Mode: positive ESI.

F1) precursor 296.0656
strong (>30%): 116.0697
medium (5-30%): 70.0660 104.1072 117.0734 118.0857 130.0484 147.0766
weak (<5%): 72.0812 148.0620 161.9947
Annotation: Likely Glycero-3-phosphocholine, C[N+](C)(C)CCOP(=O)([O-])OCC(O)CO (C8H20NO6P, [M+K]+). Confidence 0.84. It comes off at 0.3 min.
Peak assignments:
- 70.0660 C4H8N+
- 72.0812 C4H10N+
- 104.1072 C5H14NO+ choline
- 116.0697 C5H10NO2+
- 118.0857 C5H12NO2+
Possible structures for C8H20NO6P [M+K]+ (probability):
- Glycero-3-phosphocholine, C[N+](C)(C)CCOP(=O)([O-])OCC(O)CO (0.84)
- other (0.16)

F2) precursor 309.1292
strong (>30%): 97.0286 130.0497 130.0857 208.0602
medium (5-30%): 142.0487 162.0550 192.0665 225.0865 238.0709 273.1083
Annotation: Tentatively NC(=O)CCC(NCC(=O)C(O)C(O)C(O)CO)C(=O)O (C11H20N2O8, [M+H]+). Likely class: Carboxylic acids and derivatives. Confidence 0.55. It comes off at 0.3 min.
Peak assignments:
- 97.0286 C5H5O2+
- 130.0497 C5H8NO3+
- 130.0857 C6H12NO2+
- 162.0550 C9H8NO2+
- 208.0602 C10H10NO4+
- 225.0865 C10H13N2O4+
- 238.0709 C11H12NO5+
- 273.1083 C11H17N2O6+
Possible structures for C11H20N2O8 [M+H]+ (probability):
- NC(=O)CCC(NCC(=O)C(O)C(O)C(O)CO)C(=O)O (0.55)
- other (0.45)

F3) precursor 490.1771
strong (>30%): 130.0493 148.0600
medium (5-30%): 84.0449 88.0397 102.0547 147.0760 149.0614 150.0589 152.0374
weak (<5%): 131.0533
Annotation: Likely magnesium adduct ion: MgC17H30N4O11+. Confidence 0.56. It comes off at 0.3 min.

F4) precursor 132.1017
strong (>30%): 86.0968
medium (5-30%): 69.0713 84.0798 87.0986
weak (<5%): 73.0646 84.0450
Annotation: Tentatively Leucine, CC(C)CC(N)C(=O)O or a related isomer (C6H13NO2, [M+H]+). Likely class: Carboxylic acids and derivatives. Confidence 0.62. It comes off at 0.4 min.
Peak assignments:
- 84.0798 C5H10N+
- 86.0968 C5H12N+
Possible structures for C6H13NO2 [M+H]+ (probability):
- Leucine, CC(C)CC(N)C(=O)O (0.62)
- Isoleucine, CCC(C)C(N)C(=O)O (0.05)
- other (0.33)

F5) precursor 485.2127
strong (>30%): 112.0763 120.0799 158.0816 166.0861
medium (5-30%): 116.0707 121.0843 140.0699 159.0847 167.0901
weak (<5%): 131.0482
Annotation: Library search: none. No confident formula. Low-mass fragments fit 158.0816 C7H12NO3+, 120.0799 C8H10N+, 116.0707 C5H10NO2+, 112.0763 C6H10NO+. It comes off at 0.6 min.

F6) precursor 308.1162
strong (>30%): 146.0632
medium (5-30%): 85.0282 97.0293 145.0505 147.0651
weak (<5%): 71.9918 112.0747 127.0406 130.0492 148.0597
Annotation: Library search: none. Formula candidates: C12H22NO6S+, score 0.25. Losses from the precursor: C6H10O5 to 146.0632. Low-mass fragments fit 85.0282 C4H5O2+. It comes off at 0.7 min.

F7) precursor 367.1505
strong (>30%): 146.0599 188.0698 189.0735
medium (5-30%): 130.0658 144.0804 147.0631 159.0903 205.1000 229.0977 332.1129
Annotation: Tentatively 1-beta-D-Glucopyranosyl-L-tryptophan, NC(Cc1cn(C2OC(CO)C(O)C(O)C2O)c2ccccc12)C(=O)O (C17H22N2O7, [M+H]+). Likely class: Nucleoside and nucleotide analogues. Confidence 0.69. It comes off at 0.9 min.
Peak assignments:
- 130.0658 C9H8N+
- 144.0804 C10H10N+
- 146.0599 C9H8NO+
- 188.0698 C11H10NO2+
- 205.1000 C16H13+
- 229.0977 C13H13N2O2+
- 332.1129 C17H18NO6+
Possible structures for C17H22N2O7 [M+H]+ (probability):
- 1-beta-D-Glucopyranosyl-L-tryptophan, NC(Cc1cn(C2OC(CO)C(O)C(O)C2O)c2ccccc12)C(=O)O (0.69)
- Tryptophan 2-C-mannoside, NC(Cc1c(C2OC(CO)C(O)C(O)C2O)[nH]c2ccccc12)C(=O)O (0.09)
- other (0.22)

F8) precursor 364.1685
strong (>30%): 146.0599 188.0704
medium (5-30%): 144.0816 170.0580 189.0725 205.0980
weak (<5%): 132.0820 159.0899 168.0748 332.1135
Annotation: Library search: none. Formula candidates: C12H27N3NaO8+, score 0.26. It comes off at 1.0 min.

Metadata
Source given for the study: food metagenome
Acquired on: maXis
Study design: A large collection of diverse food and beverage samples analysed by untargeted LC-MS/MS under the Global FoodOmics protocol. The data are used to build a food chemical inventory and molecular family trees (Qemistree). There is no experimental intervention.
Run details: material: napa cabbage; method: dilution 1x
Project: GFOP - subsets - Qemistree
Keywords: food, global foodomics
